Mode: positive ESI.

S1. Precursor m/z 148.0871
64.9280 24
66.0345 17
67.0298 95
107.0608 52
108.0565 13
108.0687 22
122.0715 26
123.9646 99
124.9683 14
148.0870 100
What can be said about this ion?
Composition C8H10N3+; not identified further. It comes off at 819 s.
Annotated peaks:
66.0345 C4H4N+ (C4H6N2 lost)
67.0298 C3H3N2+ (C5H7N lost)
107.0608 C6H7N2+ (C2H3N lost)
108.0565 C5H6N3+ (C3H4 lost)
108.0687 C6H8N2+•
122.0715 C6H8N3+ (C2H2 lost)
148.0870 C8H10N3+ precursor

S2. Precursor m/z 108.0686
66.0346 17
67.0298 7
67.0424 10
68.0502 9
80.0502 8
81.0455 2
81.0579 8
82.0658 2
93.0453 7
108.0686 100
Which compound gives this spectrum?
Precursor loses HCN to 81.0579. Fragments with one fitting formula: 93.0453 C5H5N2+, 81.0455 C4H5N2+, 80.0502 C5H6N+, 68.0502 C4H6N+, 67.0298 C3H3N2+, 66.0346 C4H4N+. It comes off at 822 s.

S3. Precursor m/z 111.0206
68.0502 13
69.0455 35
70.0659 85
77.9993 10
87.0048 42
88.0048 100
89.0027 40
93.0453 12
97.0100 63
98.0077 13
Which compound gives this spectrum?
Not annotated. It comes off at 824 s.

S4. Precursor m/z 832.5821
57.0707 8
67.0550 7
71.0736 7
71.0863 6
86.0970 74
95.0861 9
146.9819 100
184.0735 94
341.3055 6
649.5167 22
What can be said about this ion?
Tentative composition C46H84NNaO8P+. Class: Glycerophospholipids. It comes off at 826 s.
Annotated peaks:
57.0707 C4H9+
67.0550 C5H7+
71.0863 C5H11+
86.0970 C5H12N+
95.0861 C7H11+
146.9819 C2H5NaO4P+
341.3055 C21H41O3+

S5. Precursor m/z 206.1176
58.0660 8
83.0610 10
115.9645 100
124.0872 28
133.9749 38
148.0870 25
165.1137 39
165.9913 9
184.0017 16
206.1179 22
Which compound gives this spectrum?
Tentative composition C12H16NO2+. The call may need more than this one scan. Much of the strong signal is not assigned to this ion. It comes off at 827 s.

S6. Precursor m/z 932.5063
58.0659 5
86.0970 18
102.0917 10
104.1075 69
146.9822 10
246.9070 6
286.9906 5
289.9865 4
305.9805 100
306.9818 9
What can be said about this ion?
Fragments with one fitting formula: 104.1075 C5H14NO+, 102.0917 C5H12NO+, 86.0970 C5H12N+. It comes off at 828 s.

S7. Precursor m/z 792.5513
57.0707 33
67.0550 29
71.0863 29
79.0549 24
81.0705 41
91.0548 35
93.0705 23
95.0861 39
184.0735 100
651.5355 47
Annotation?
Tentative composition C45H79NO8P+. Class: Glycerophospholipids. It comes off at 829 s.
Annotated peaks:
57.0707 C4H9+
67.0550 C5H7+
71.0863 C5H11+
79.0549 C6H7+
81.0705 C6H9+
91.0548 C7H7+
93.0705 C7H9+
95.0861 C7H11+
184.0735 C5H15NO4P+

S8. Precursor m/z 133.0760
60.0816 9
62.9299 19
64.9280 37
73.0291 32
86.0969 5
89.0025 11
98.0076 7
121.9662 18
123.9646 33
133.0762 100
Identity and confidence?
Fragments with one fitting formula: 73.0291 C3H5O2+, 60.0816 C3H10N+. It comes off at 830 s.

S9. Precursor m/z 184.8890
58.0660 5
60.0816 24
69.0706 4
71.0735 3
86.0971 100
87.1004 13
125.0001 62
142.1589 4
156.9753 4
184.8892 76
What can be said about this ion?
No annotation. It comes off at 832 s.

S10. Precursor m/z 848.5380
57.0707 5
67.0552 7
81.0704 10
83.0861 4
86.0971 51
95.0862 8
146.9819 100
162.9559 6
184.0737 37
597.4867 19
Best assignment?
Fragments with one fitting formula: 95.0862 C7H11+, 86.0971 C5H12N+, 81.0704 C6H9+. It comes off at 832 s.

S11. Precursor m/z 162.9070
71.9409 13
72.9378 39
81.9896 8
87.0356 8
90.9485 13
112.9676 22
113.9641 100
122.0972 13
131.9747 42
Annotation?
Likely inorganic or metal-containing ion. It comes off at 833 s.

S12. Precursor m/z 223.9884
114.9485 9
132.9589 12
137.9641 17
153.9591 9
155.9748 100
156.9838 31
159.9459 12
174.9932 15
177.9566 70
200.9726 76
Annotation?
Likely inorganic or metal-containing ion. It comes off at 833 s.

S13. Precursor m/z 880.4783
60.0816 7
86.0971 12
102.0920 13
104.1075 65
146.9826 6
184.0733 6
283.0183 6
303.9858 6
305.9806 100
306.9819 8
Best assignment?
Fragments with one fitting formula: 104.1075 C5H14NO+, 102.0920 C5H12NO+, 86.0971 C5H12N+, 60.0816 C3H10N+. It comes off at 834 s.

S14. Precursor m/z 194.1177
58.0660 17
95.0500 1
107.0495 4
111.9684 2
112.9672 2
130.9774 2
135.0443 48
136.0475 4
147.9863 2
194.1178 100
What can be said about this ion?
Tentatively (4-carboxyphenyl)methyl-trimethylazanium, C[N+](C)(C)Cc1ccc(C(=O)O)cc1 or a related isomer (C11H16NO2, [M]+). It comes off at 835 s.
Structure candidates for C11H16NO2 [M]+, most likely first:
(4-carboxyphenyl)methyl-trimethylazanium, C[N+](C)(C)Cc1ccc(C(=O)O)cc1 (34%)
(3-carboxyphenyl)methyl-trimethylazanium, C[N+](C)(C)Cc1cccc(C(=O)O)c1 (6%)
other (60%)
Annotated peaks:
58.0660 C3H8N+
107.0495 C7H7O+ (C4H9NO lost)
135.0443 C8H7O2+ (C3H9N lost)
194.1178 C11H16NO2+ precursor

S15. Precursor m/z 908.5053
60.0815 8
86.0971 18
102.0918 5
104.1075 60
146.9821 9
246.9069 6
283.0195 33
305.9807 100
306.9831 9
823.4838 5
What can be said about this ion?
Fragments with one fitting formula: 104.1075 C5H14NO+, 102.0918 C5H12NO+, 86.0971 C5H12N+, 60.0815 C3H10N+. It comes off at 836 s.

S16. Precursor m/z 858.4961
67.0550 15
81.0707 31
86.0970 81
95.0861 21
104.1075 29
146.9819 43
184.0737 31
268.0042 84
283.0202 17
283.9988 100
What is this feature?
Fragments with one fitting formula: 104.1075 C5H14NO+, 95.0861 C7H11+, 86.0970 C5H12N+, 81.0707 C6H9+, 67.0550 C5H7+. It comes off at 837 s.

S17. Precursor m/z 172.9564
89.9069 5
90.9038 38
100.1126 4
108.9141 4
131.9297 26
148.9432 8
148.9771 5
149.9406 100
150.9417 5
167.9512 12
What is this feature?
Likely inorganic or metal-containing ion. It comes off at 837 s.

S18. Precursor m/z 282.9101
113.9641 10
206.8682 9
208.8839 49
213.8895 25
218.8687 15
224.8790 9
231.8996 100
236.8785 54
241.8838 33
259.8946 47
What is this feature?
Likely inorganic or metal-containing ion. It comes off at 838 s.

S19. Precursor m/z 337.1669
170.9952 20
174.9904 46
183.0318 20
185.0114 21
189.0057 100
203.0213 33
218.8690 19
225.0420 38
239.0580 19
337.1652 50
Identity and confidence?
Likely metal adduct ion. It comes off at 839 s.

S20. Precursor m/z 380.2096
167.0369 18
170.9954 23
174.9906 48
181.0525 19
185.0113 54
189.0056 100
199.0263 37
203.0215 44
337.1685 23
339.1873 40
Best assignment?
Likely metal adduct ion. It comes off at 839 s.

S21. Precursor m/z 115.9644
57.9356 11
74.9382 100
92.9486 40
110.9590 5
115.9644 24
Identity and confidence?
Likely inorganic or metal-containing ion. It comes off at 840 s.

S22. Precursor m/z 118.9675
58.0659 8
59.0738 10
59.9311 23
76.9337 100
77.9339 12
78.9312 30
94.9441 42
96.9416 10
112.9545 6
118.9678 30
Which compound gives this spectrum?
Likely inorganic or metal-containing ion. It comes off at 840 s.

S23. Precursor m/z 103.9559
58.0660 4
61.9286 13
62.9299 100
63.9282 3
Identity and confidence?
Likely inorganic or metal-containing ion. It comes off at 840 s.

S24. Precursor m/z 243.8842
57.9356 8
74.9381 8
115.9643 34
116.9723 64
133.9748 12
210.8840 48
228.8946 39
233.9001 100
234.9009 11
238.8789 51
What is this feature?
Likely inorganic or metal-containing ion. It comes off at 841 s.

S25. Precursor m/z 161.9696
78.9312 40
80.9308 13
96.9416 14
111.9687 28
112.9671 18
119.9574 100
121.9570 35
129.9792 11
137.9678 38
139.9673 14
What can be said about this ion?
Likely inorganic or metal-containing ion. It comes off at 841 s.

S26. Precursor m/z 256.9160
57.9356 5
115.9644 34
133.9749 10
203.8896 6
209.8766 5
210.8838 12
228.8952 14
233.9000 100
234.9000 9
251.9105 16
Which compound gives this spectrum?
Likely inorganic or metal-containing ion. It comes off at 842 s.

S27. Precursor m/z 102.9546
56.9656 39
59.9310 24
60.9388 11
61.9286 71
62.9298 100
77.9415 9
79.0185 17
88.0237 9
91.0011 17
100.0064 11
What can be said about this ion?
Likely inorganic or metal-containing ion. It comes off at 842 s.

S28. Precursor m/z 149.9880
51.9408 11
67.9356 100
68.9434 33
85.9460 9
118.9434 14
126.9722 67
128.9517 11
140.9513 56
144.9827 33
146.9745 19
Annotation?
Likely inorganic or metal-containing ion. It comes off at 843 s.

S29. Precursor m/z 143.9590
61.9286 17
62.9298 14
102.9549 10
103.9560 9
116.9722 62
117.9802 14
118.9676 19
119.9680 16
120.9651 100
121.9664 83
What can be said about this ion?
Likely inorganic or metal-containing ion. It comes off at 843 s.

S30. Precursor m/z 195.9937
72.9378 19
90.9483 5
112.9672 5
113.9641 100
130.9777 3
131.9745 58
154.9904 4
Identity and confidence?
Likely inorganic or metal-containing ion. It comes off at 845 s.

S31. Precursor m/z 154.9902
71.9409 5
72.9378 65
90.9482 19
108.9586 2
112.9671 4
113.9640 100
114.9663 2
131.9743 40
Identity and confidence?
Likely inorganic or metal-containing ion. It comes off at 845 s.

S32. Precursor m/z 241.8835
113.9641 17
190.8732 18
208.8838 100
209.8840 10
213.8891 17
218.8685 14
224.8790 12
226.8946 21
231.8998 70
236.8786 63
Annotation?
Likely inorganic or metal-containing ion. It comes off at 846 s.

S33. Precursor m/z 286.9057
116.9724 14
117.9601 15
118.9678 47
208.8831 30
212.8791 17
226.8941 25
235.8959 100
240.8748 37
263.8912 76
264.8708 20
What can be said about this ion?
Likely inorganic or metal-containing ion. It comes off at 846 s.

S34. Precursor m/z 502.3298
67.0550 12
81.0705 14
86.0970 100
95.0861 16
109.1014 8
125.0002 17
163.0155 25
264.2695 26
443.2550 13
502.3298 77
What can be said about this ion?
C26H49NO6P+; most likely C26H48NO6P as [M+H]+. No structure assigned. Class: Glycerophospholipids. It comes off at 847 s.
Annotated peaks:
67.0550 C5H7+
81.0705 C6H9+
86.0970 C5H12N+
95.0861 C7H11+
109.1014 C8H13+
125.0002 C2H6O4P+
163.0155 C5H8O4P+
264.2695 C18H34N+
502.3298 C26H49NO6P+ precursor

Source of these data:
MS platform: Q Exactive
This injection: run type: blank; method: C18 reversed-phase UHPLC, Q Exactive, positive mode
Title: Lab Serum Samples - No Phree Kit 020520
Accession: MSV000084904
